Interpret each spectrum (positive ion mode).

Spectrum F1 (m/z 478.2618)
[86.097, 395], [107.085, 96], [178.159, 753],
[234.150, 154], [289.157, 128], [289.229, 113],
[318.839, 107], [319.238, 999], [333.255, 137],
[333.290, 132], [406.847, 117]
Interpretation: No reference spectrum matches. Formula: undetermined. Low-mass fragments fit 107.085 C8H11+, 86.097 C5H12N+. RT = 3.8 min

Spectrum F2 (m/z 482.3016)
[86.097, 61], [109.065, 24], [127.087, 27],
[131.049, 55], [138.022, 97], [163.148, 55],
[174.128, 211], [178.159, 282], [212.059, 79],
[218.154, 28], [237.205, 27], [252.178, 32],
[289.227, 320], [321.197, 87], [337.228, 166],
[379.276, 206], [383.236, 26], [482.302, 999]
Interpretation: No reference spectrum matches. Tentative formulas, best first: C28H40N3O4+, score 0.24. Low-mass fragments fit 174.128 C12H16N+, 163.148 C12H19+, 127.087 C6H11N2O+, 109.065 C7H9O+, 86.097 C5H12N+. RT = 3.8 min

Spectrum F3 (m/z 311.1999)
[81.070, 35], [100.076, 43], [107.086, 36],
[128.071, 227], [135.117, 44] C10H15+ (C11H12O2 lost), [143.086, 43] C11H11+ (C10H16O2 lost),
[153.128, 87] C10H17O+ (C11H10O lost), [159.117, 61] C12H15+ (C9H12O2 lost), [171.081, 999] C12H11O+ (C9H16O lost),
[198.149, 93], [207.117, 44] C16H15+ (C5H12O2 lost), [209.133, 44] C16H17+ (C5H10O2 lost),
[211.112, 44] C15H15O+ (C6H12O lost), [223.149, 35], [225.128, 82] C16H17O+ (C5H10O lost),
[265.195, 79] C20H25+ (CH2O2 lost), [293.189, 46] C21H25O+ (H2O lost), [311.202, 174] precursor
Interpretation: Best ion formula, uncertain: C21H27O2+. Estimated probability 0.84. RT = 3.8 min

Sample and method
Source: Amycolatopsis
Mass spectrometer: Q-Exactive
Study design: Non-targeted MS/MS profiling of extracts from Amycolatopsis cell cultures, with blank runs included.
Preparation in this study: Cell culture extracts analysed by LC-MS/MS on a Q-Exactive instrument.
Material: cell culture extract
Method: Q-Exactive LC-MS/MS
Title: Amycolatopsis Extracts
